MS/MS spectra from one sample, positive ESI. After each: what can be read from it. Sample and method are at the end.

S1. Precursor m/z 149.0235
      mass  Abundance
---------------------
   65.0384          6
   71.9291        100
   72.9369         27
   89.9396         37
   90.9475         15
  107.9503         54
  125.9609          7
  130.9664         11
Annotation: Reads as inorganic or metal-containing ion. Confidence 0.80. Retention 1.7 min.

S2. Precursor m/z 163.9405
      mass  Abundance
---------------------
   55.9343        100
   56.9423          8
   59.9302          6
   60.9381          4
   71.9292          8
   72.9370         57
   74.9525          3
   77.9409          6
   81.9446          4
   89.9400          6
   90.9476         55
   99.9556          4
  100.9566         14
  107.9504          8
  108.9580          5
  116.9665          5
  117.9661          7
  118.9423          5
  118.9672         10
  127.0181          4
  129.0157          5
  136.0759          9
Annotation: Reads as inorganic or metal-containing ion. Confidence 0.80. Retention 1.7 min.

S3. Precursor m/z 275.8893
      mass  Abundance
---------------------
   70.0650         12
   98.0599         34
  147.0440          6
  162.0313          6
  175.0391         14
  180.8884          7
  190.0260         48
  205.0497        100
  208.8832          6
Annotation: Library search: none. No confident formula. Small ions: 70.0650 C4H8N+. Retention 1.7 min.

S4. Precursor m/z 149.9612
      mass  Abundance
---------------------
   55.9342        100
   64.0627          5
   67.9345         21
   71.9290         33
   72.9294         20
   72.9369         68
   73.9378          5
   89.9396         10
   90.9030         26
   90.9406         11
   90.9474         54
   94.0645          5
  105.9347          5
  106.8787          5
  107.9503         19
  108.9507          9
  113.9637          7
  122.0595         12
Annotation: Reads as inorganic or metal-containing ion. Confidence 0.80. Retention 1.7 min.

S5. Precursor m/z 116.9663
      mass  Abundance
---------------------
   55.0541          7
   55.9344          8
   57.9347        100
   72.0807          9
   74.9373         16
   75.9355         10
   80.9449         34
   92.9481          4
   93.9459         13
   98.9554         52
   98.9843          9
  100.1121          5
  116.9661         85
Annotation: Reads as inorganic or metal-containing ion. Confidence 0.80. Retention 1.7 min.

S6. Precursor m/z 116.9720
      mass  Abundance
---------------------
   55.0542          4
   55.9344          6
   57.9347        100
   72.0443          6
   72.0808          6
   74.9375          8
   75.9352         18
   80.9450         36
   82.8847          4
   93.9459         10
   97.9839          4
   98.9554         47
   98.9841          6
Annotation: Reads as inorganic or metal-containing ion. Confidence 0.80. Retention 1.7 min.

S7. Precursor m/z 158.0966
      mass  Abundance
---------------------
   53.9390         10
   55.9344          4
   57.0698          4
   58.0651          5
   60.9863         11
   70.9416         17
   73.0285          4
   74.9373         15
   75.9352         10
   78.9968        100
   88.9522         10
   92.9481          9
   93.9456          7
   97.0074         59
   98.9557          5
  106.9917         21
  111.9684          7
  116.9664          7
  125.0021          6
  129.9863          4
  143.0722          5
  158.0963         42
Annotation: Tentative composition C11H12N+. This spectrum alone may not be enough to confirm it. Much of the strong signal is not assigned to this ion. Retention 1.7 min.

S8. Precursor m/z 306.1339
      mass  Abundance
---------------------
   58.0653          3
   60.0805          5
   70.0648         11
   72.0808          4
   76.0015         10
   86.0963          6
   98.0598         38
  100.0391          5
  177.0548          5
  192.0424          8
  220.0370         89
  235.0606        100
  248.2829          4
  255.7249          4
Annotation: [M+H]+ of C16H19NO5; a weak lead is COc1c(C=CC(=O)N2CCCC2)cc2c(c1OC)OCO2 or something close to it. Confidence 0.51. Retention 1.8 min.
Peaks:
- 235.0606 C12H11O5+ (C4H9N lost)
- 220.0370 C11H8O5+•
- 177.0548 C10H9O3+ (C6H11NO2 lost)
- 100.0391 C4H6NO2+
- 98.0598 C5H8NO+
- 86.0963 C5H12N+
- 72.0808 C4H10N+
- 70.0648 C4H8N+
- 60.0805 C3H10N+
Possible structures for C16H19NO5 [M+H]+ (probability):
- COc1c(C=CC(=O)N2CCCC2)cc2c(c1OC)OCO2, p=23%
- COc1cc(C=CC(=O)N2CCCC2)c(OC)c2c1OCO2, p=23%
- other, p=54%

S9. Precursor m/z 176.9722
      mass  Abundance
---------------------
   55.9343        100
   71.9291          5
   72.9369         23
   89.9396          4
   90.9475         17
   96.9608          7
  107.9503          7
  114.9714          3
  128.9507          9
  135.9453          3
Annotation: Reads as inorganic or metal-containing ion. Confidence 0.80. Retention 1.8 min.

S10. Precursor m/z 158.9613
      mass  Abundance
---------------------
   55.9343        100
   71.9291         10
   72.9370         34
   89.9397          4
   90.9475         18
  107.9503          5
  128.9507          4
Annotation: Reads as inorganic or metal-containing ion. Confidence 0.80. Retention 1.8 min.

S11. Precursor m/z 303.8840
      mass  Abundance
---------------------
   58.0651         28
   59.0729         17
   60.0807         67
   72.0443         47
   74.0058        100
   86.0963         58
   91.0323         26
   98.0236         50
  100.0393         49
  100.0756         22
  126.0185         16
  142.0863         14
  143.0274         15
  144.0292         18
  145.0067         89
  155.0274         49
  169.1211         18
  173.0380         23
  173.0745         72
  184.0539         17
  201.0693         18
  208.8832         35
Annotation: Reads as inorganic or metal-containing ion. A better scan would help confirm this. Confidence 0.78. Retention 1.8 min.

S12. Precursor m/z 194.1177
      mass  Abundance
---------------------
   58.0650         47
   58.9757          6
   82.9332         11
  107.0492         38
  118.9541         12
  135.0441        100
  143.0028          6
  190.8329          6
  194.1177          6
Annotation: [M]+ of C11H16NO2; a weak lead is (4-carboxyphenyl)methyl-trimethylazanium, C[N+](C)(C)Cc1ccc(C(=O)O)cc1 or something close to it. Confidence 0.52. Retention 1.8 min.
Peaks:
- 194.1177 C11H16NO2+ (precursor)
- 135.0441 C8H7O2+ (C3H9N lost)
- 107.0492 C7H7O+ (C4H9NO lost)
- 58.0650 C3H8N+ (C8H8O2 lost)
Possible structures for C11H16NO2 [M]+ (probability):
- (4-carboxyphenyl)methyl-trimethylazanium, C[N+](C)(C)Cc1ccc(C(=O)O)cc1, p=34%
- (3-carboxyphenyl)methyl-trimethylazanium, C[N+](C)(C)Cc1cccc(C(=O)O)c1, p=6%
- other, p=60%

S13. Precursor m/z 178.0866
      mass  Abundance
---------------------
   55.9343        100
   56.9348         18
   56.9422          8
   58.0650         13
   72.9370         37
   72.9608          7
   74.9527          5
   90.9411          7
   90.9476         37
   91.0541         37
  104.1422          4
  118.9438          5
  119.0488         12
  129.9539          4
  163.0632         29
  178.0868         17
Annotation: Tentative composition C10H12NO2+. This ion alone may not settle the call. Much of the strong signal is not assigned to this ion. Retention 1.9 min.

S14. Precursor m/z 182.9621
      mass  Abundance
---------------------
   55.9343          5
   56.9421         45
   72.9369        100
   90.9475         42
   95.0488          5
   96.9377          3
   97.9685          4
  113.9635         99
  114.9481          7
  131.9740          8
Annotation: Reads as inorganic or metal-containing ion. Confidence 0.80. Retention 1.9 min.

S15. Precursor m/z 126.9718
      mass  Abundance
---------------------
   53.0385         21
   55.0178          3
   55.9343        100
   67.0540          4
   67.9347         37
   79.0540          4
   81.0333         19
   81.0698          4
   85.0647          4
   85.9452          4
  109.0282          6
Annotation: Likely iron adduct ion: FeC3H5NO+. Confidence 0.97. Retention 1.9 min.

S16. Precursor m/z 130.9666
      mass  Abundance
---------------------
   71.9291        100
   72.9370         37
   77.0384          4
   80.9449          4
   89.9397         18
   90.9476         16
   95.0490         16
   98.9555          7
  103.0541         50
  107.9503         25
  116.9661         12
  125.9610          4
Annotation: Reads as inorganic or metal-containing ion. Confidence 0.80. Retention 1.9 min.

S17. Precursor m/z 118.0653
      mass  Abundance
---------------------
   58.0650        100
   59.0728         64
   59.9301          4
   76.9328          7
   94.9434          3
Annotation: The ion is C8H8N+. Retention 2.0 min.

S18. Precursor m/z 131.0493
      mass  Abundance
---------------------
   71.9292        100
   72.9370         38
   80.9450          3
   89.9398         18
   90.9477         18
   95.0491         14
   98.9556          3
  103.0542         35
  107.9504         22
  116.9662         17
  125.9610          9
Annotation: The ion is C9H7O+. Much of the strong signal is not assigned to this ion. Retention 2.0 min.

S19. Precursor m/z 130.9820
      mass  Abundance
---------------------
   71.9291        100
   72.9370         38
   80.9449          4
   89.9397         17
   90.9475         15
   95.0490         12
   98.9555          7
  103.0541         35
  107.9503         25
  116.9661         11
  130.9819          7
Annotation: Reads as inorganic or metal-containing ion. Confidence 0.80. Retention 2.0 min.

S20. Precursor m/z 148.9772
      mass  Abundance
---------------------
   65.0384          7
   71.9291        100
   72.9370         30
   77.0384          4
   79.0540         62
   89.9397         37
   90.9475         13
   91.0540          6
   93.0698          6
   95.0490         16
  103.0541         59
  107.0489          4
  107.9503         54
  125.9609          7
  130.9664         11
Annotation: Reads as inorganic or metal-containing ion. Confidence 0.80. Retention 2.0 min.

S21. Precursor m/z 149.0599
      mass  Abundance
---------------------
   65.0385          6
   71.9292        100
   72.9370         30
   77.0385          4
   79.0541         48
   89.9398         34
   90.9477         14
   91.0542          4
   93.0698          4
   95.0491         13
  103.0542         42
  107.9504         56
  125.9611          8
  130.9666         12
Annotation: Tentative composition C9H9O2+. Much of the strong signal is not assigned to this ion. Retention 2.0 min.

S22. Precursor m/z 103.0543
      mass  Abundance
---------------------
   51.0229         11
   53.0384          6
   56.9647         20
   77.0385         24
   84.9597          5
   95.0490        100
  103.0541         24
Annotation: The ion is C8H7+. May be an in-source fragment. Much of the strong signal is not assigned to this ion. Retention 2.0 min.

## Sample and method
Species: Piper
Mass spectrometer: Orbitrap ID-X
Preparation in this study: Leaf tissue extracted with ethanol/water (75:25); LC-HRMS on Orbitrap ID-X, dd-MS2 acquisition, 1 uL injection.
Extract: ethanol/water 75:25
Method: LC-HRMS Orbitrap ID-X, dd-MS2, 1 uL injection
Material: leaf
Data set: Piper Plants LC-HRMS Screening
Keywords: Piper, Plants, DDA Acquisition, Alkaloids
